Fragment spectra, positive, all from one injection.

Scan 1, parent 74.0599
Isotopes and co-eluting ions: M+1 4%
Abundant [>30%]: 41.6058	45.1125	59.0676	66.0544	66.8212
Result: Ion formula C3H8NO+; adduct and structure open. This scan alone may not settle the call. Some main peaks are unassigned, so the spectrum may be mixed. It comes off at 823 s. CE 50.

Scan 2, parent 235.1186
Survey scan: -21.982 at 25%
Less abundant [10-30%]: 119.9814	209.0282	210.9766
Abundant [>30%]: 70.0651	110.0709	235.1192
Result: [M+H]+ of C11H14N4O2, probably Cyclo(his-pro), O=C1C(Cc2cnc[nH]2)N=C(O)C2CCCN12. Class: Carboxylic acids and derivatives. Confidence 0.79. It comes off at 823 s. CE 50.
Annotated peaks: 235.1192 C11H15N4O2+ (precursor); 110.0709 C5H8N3+ histidine immonium; 70.0651 C4H8N+ pyrrolinium (proline/pyrrolidine immonium)
Structure candidates for C11H14N4O2 [M+H]+, most likely first: Cyclo(his-pro), O=C1C(Cc2cnc[nH]2)N=C(O)C2CCCN12: 0.79; none of these: 0.21

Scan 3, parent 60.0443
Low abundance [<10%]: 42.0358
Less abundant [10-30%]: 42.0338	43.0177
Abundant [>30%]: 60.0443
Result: Ion formula C2H6NO+; adduct and structure open. Class: Carboximidic acids and derivatives. May be an in-source fragment. Confidence 1.00. It comes off at 824 s. CE 50.
Annotated peaks: 60.0443 C2H6NO+ (precursor); 43.0177 C2H3O+ (NH3 lost); 42.0338 C2H4N+ (H2O lost)

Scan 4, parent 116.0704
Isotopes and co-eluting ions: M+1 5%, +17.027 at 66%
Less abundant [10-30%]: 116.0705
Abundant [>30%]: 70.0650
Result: [M+H]+ of C5H9NO2, probably Proline, O=C(O)C1CCCN1. Class: Carboxylic acids and derivatives. This scan alone may not settle the call. Confidence 0.86. It comes off at 824 s. CE 50.
Annotated peaks: 116.0705 C5H10NO2+ (precursor); 70.0650 C4H8N+ pyrrolinium (proline/pyrrolidine immonium)
Structure candidates for C5H9NO2 [M+H]+, most likely first: Proline, O=C(O)C1CCCN1: 0.86; none of these: 0.14

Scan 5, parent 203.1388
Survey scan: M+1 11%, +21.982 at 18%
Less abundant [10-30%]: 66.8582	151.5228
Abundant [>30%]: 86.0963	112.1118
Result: Ion formula C9H19N2O3+; adduct and structure open. Class: Carboxylic acids and derivatives. This scan alone may not settle the call. Confidence 0.97. It comes off at 825 s. CE 50.
Annotated peaks: 112.1118 C7H14N+ (C2H5NO3 lost); 86.0963 C5H12N+
Structure candidates for C9H18N2O3 [M+H]+, most likely first: Leu-ala, CC(C)CC(N)C(=O)NC(C)C(=O)O: 0.09; Ala-Leu, CC(C)CC(NC(=O)C(C)N)C(=O)O: 0.03; none of these: 0.88

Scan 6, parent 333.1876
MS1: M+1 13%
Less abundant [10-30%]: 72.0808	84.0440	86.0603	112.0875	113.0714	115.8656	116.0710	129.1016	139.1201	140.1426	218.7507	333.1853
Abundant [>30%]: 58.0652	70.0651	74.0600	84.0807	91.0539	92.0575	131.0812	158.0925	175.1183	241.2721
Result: C12H25N6O5+; most likely C12H24N6O5 as [M+H]+. No structure assigned. Class: Polypeptides. Confidence 0.85. It comes off at 825 s. CE 50.
Annotated peaks: 333.1853 C12H25N6O5+ (precursor); 175.1183 C6H15N4O2+; 158.0925 C6H12N3O2+; 140.1426 C9H18N+; 131.0812 C5H11N2O2+; 129.1016 C6H13N2O+; 116.0710 C5H10NO2+; 113.0714 C5H9N2O+; 112.0875 C5H10N3+; 91.0539 C7H7+; 86.0603 C4H8NO+; 84.0807 C5H10N+; 84.0440 C4H6NO+; 74.0600 C3H8NO+; 72.0808 C4H10N+; 70.0651 C4H8N+; 58.0652 C3H8N+

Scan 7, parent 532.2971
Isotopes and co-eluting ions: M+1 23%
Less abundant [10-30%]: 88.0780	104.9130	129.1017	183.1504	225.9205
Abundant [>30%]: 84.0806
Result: Fragments with one fitting formula: 129.1017 C6H13N2O+, 84.0806 C5H10N+. Candidate ion formulas, none certain: C23H42N5O9+ 0.09. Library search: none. It comes off at 825 s. CE 50.

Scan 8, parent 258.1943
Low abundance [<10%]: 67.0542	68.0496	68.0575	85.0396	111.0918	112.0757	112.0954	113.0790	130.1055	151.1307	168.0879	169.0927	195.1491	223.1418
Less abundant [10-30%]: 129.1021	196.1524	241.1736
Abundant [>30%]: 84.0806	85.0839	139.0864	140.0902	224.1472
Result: Fragments with one fitting formula: 129.1021 C6H13N2O+, 111.0918 C6H11N2+, 85.0396 C3H5N2O+, 84.0806 C5H10N+, 68.0496 C4H6N+, 67.0542 C5H7+. No formula scored well. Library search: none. The spectrum may be mixed. It comes off at 825 s. CE 50.

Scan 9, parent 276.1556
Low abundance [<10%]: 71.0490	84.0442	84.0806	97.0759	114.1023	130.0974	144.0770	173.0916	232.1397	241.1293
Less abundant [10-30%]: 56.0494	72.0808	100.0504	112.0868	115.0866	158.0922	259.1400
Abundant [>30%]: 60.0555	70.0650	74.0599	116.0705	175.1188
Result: Tentative composition C11H22N3O5+. Confidence 0.57. The spectrum may be mixed. It comes off at 825 s. CE 50.
Annotated peaks: 173.0916 C7H13N2O3+; 158.0922 C6H12N3O2+; 144.0770 C5H10N3O2+; 130.0974 C5H12N3O+; 116.0705 C5H10NO2+; 115.0866 C5H11N2O+; 112.0868 C5H10N3+; 100.0504 C3H6N3O+; 84.0806 C5H10N+; 84.0442 C4H6NO+; 74.0599 C3H8NO+; 72.0808 C4H10N+; 71.0490 C4H7O+; 70.0650 C4H8N+; 56.0494 C3H6N+

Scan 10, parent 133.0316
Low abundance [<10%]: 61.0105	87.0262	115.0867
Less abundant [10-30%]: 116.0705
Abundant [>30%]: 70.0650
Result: No formula scored well. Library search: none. The spectrum may be mixed. It comes off at 826 s. CE 50.

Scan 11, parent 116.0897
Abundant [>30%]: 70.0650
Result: Ion formula C5H11N2O+; adduct and structure open. Class: Carboxylic acids and derivatives. The selected precursor is its M+1 isotope peak. Confidence 0.98. The spectrum may be mixed. It comes off at 826 s. CE 50.

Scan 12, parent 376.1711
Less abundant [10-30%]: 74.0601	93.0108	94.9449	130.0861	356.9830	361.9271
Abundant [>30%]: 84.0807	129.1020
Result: Candidate ion formulas, none certain: C15H26N3O8+ 0.52. If C15H26N3O8+: fragments: 130.0861 C6H12NO2+, 129.1020 C6H13N2O+, 84.0807 C5H10N+, 74.0601 C3H8NO+. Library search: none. It comes off at 826 s. CE 50.

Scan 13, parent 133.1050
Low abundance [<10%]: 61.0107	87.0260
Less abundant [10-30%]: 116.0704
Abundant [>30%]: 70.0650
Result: C6H14NO2+; most likely C6H13NO2 as [M+H]+. No structure assigned. The selected precursor is its M+1 isotope peak. Confidence 0.74. The spectrum may be mixed. It comes off at 827 s. CE 50.

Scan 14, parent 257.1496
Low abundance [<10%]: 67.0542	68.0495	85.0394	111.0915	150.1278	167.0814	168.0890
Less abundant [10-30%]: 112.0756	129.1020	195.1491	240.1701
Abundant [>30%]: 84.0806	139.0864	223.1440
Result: Ion formula C12H21N2O4+; adduct and structure open. Class: Carboxylic acids and derivatives. This scan alone may not settle the call. Confidence 0.96. The spectrum may be mixed. It comes off at 827 s. CE 50.
Annotated peaks: 195.1491 C11H19N2O+ (CH2O3 lost); 150.1278 C10H16N+; 139.0864 C7H11N2O+; 129.1020 C6H13N2O+; 112.0756 C6H10NO+; 111.0915 C6H11N2+; 85.0394 C3H5N2O+; 84.0806 C5H10N+; 68.0495 C4H6N+; 67.0542 C5H7+
Structure candidates for C12H20N2O4 [M+H]+, most likely first: CCC(C)C(NC(=O)CN1CCCC1=O)C(=O)O: 0.09; CC(C)CC(NC(=O)C1CCCN1C=O)C(=O)O (in silico): 0.05; CCC(C)C(NC(=O)C1CCCN1C=O)C(=O)O (in silico): 0.05; CC(C)CC(NC(=O)CN1CCCC1=O)C(=O)O: 0.03; none of these: 0.78

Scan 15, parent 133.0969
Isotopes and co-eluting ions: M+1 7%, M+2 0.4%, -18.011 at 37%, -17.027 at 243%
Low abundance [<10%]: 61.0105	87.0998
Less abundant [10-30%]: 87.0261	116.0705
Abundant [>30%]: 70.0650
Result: [M+H]+ of C5H12N2O2, probably Ornithine, NCCCC(N)C(=O)O. Class: Carboxylic acids and derivatives. Confidence 0.81. It comes off at 827 s. CE 50.
Annotated peaks: 116.0705 C5H10NO2+ (NH3 lost); 70.0650 C4H8N+ (CH5NO2 lost)
Structure candidates for C5H12N2O2 [M+H]+, most likely first: Ornithine, NCCCC(N)C(=O)O: 0.81; none of these: 0.19

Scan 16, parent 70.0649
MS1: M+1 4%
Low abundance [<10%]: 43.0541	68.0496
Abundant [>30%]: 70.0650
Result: Ion formula C4H8N+; adduct and structure open. Confidence 0.99. It comes off at 827 s. CE 50.
Annotated peaks: 70.0650 C4H8N+ (precursor); 43.0541 C3H7+ (HCN lost)

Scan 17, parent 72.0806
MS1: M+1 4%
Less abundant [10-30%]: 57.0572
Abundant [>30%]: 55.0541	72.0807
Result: Ion formula C4H10N+; adduct and structure open. May be an in-source fragment. Confidence 1.00. It comes off at 827 s. CE 50.
Annotated peaks: 72.0807 C4H10N+ (precursor); 55.0541 C4H7+ (NH3 lost)

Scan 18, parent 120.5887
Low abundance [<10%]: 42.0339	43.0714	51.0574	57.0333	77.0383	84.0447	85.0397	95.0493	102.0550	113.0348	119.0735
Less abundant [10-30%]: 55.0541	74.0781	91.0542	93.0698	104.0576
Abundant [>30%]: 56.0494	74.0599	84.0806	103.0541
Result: No formula scored well. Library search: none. The spectrum may be mixed. It comes off at 828 s. CE 50.

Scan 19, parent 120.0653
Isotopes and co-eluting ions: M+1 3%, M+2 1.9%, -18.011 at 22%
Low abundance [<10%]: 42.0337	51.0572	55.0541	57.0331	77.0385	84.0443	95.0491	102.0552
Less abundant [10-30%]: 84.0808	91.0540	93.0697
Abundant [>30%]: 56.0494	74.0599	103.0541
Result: Ion formula C4H10NO3+; adduct and structure open. It comes off at 828 s. CE 50.

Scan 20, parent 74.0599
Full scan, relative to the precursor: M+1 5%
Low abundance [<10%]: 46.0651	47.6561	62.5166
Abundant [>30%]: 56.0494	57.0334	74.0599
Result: Ion formula C3H8NO+; adduct and structure open. May be an in-source fragment. Confidence 1.00. It comes off at 828 s. CE 50.
Annotated peaks: 74.0599 C3H8NO+ (precursor); 57.0334 C3H5O+ (NH3 lost); 56.0494 C3H6N+ (H2O lost); 46.0651 C2H8N+ (CO lost)

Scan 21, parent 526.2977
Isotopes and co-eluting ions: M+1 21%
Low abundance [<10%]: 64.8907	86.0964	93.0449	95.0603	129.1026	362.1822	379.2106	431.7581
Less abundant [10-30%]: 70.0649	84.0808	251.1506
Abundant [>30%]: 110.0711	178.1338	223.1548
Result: C23H40N7O7+; most likely C23H39N7O7 as [M+H]+. No structure assigned. Class: Polypeptides. Confidence 0.83. It comes off at 828 s. CE 50.
Annotated peaks: 362.1822 C17H24N5O4+; 251.1506 C12H19N4O2+; 178.1338 C10H16N3+; 129.1026 C6H13N2O+; 110.0711 C5H8N3+; 95.0603 C5H7N2+; 93.0449 C5H5N2+; 86.0964 C5H12N+; 84.0808 C5H10N+; 70.0649 C4H8N+
Structure candidates for C23H39N7O7 [M+H]+, most likely first: CCC(C)C(NC(=O)C(N)Cc1cnc[nH]1)C(=O)NC(CCCCN)C(=O)NC(CCC(=O)O)C(=O)O: 0.08; CCC(C)C(NC(=O)C(N)Cc1cnc[nH]1)C(=O)NC(CCC(=O)O)C(=O)NC(CCCCN)C(=O)O (in silico): 0.04; CC(C)CC(NC(=O)C(N)Cc1cnc[nH]1)C(=O)NC(CCC(=O)O)C(=O)NC(CCCCN)C(=O)O (in silico): 0.03; none of these: 0.85

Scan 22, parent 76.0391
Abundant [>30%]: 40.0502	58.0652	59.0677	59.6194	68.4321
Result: Tentative composition C2H6NO2+. Some main peaks are unassigned, so the spectrum may be mixed. It comes off at 829 s. CE 50.

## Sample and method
Organism or sample type: Escherichia coli
Acquired on: Thermo Orbitrap Exploris 240
Sample metadata: strain: clinical isolate; material: culture supernatant; treatment: untreated growth control; time: 0 h
Data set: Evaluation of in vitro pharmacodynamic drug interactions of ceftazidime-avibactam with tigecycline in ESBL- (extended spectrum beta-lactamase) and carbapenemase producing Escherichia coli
